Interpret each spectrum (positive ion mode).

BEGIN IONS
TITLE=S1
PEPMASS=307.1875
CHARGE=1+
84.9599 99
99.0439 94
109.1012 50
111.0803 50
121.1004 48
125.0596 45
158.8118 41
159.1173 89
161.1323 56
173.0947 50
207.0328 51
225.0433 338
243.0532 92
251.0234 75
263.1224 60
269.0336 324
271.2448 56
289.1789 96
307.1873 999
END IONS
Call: Composition C16H28NaO4+; not identified further. This scan alone may not settle the call. Observed at 526 s.

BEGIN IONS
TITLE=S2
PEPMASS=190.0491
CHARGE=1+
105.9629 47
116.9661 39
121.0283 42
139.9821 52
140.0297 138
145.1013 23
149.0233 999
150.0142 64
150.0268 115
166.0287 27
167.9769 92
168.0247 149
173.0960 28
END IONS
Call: Best ion formula, uncertain: C10H8NO3+. This spectrum alone may not be enough to confirm it. (p = 0.79). Observed at 525 s.
Peak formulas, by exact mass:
  149.0233 C8H5O3+ loss of C2H3N
  121.0283 C7H5O2+ loss of C3H3NO

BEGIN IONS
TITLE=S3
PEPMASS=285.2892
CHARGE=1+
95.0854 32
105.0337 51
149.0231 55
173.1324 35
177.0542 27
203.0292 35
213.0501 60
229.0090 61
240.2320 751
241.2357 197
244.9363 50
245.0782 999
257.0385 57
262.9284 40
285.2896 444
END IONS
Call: Composition C17H37N2O+; not identified further. This scan alone may not settle the call. Much of the strong signal is not assigned to this ion. Observed at 524 s.

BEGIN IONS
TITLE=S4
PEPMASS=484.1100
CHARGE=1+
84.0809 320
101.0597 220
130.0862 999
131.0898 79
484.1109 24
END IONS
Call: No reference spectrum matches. Candidate ion formulas, none certain: C20H22NO13+ 0.13. By mass alone: 130.0862 C6H12NO2+, 101.0597 C5H9O2+, 84.0809 C5H10N+. Often a marker: 84.0809 (lysine or pipecolate immonium); isomers are possible. Observed at 522 s.

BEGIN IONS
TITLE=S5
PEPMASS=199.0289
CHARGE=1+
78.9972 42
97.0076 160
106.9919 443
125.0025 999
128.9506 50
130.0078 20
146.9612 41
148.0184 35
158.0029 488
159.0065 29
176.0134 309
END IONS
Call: Likely inorganic or metal-containing ion. This scan alone may not settle the call. (p = 0.78). Observed at 515 s.

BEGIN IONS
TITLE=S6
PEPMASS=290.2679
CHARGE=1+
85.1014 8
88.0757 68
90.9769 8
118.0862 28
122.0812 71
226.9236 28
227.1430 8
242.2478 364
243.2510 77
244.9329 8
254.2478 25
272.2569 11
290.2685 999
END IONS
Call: C16H36NO3+; most likely C16H35NO3 as [M+H]+. No structure assigned. Class: Organonitrogen compounds. (p = 0.80). Observed at 526 s.
Peak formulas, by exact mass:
  290.2685 C16H36NO3+ precursor
  254.2478 C16H32NO+ loss of 2 H2O
  242.2478 C15H32NO+ loss of CH4O2
  122.0812 C4H12NO3+
  118.0862 C5H12NO2+
  88.0757 C4H10NO+
Candidates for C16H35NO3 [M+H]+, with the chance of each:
  N,N-bis(2-hydroxyethyl)dodecan-1-amine oxide, CCCCCCCCCCCC[N+]([O-])(CCO)CCO 0.46
  not listed 0.54

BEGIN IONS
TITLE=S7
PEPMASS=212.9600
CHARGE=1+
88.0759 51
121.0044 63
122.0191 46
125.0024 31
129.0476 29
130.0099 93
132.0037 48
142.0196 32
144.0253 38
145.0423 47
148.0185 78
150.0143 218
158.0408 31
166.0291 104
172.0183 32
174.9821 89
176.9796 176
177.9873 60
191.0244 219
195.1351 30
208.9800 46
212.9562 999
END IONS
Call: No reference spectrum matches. No confident formula. Observed at 525 s.

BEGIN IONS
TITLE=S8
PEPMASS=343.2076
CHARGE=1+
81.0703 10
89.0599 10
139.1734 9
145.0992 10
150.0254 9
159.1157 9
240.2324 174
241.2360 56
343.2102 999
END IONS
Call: Best ion formula, uncertain: C16H32NaO6+. Another ion of the same compound would help confirm this. Observed at 522 s.

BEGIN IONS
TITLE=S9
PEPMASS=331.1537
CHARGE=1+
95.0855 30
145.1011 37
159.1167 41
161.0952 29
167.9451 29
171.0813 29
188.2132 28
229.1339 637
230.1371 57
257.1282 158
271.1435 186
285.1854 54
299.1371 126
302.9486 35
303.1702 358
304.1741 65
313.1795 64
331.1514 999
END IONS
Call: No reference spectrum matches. No confident formula. By mass alone: 159.1167 C12H15+, 145.1011 C11H13+. Observed at 522 s.

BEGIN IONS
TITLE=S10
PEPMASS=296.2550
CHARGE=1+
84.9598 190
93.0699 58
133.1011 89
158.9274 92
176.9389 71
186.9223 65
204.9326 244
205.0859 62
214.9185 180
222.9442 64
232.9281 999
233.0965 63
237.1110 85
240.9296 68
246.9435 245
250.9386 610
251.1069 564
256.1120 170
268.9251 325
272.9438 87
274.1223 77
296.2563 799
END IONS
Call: Best ion formula, uncertain: C16H35NNaO2+. Another ion of the same compound would help confirm this. Much of the strong signal is not assigned to this ion. Observed at 525 s.

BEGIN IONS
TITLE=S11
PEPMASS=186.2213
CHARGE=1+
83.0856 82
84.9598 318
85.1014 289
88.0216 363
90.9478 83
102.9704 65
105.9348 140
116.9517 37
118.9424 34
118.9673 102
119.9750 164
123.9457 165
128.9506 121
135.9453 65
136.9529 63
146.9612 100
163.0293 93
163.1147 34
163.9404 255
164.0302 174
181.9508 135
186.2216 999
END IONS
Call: Composition C12H28N+; not identified further. This scan alone may not settle the call. Much of the strong signal is not assigned to this ion. Observed at 522 s.

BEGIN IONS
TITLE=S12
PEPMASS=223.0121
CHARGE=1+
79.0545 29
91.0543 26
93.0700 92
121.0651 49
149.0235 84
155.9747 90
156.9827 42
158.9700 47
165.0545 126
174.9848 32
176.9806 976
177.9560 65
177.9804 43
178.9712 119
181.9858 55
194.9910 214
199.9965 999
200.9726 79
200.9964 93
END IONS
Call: Likely metal adduct ion. (p = 0.56). Observed at 520 s.

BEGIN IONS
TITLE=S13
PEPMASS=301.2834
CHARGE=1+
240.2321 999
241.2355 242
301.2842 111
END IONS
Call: [M+H]+ of C17H36N2O2; probably lauramidopropyl dimethylamine oxide, CCCCCCCCCCCC(=O)NCCC[N+](C)(C)[O-] or a near isomer. Class: Fatty Acyls. (p = 0.76). Observed at 517 s.
Peak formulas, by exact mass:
  301.2842 C17H37N2O2+ precursor
  240.2321 C15H30NO+ loss of C2H7NO
Candidates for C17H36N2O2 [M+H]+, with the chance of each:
  lauramidopropyl dimethylamine oxide, CCCCCCCCCCCC(=O)NCCC[N+](C)(C)[O-] 0.76
  not listed 0.24

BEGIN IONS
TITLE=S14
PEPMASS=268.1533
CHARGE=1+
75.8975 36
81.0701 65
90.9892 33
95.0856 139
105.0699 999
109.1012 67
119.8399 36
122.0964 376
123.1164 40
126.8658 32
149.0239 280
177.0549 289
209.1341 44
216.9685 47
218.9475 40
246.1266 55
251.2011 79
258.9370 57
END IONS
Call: Best ion formula, uncertain: C14H22NO4+. (p = 0.64). Observed at 527 s.
Peak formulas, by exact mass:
  123.1164 C9H15+
  109.1012 C8H13+
  105.0699 C8H9+
  95.0856 C7H11+
  81.0701 C6H9+

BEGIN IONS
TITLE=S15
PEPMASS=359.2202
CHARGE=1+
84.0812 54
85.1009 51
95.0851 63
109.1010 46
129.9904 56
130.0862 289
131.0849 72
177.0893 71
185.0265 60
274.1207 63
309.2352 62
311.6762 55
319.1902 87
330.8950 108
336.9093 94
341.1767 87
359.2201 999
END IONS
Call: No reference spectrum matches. No confident formula. By mass alone: 131.0849 C10H11+, 130.0862 C6H12NO2+, 109.1010 C8H13+, 95.0851 C7H11+, 85.1009 C6H13+, 84.0812 C5H10N+. Often a marker: 84.0812 (lysine or pipecolate immonium); isomers are possible. Observed at 520 s.

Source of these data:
Source given for the study: environmental samples
MS platform: Q Exactive
Preparation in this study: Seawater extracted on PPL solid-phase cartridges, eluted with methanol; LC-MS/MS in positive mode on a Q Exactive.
Extract: PPL solid-phase extraction
Material: seawater dissolved organic matter
Method: positive mode
Project: Marine DOM Hawaii K-Bay Survey
MassIVE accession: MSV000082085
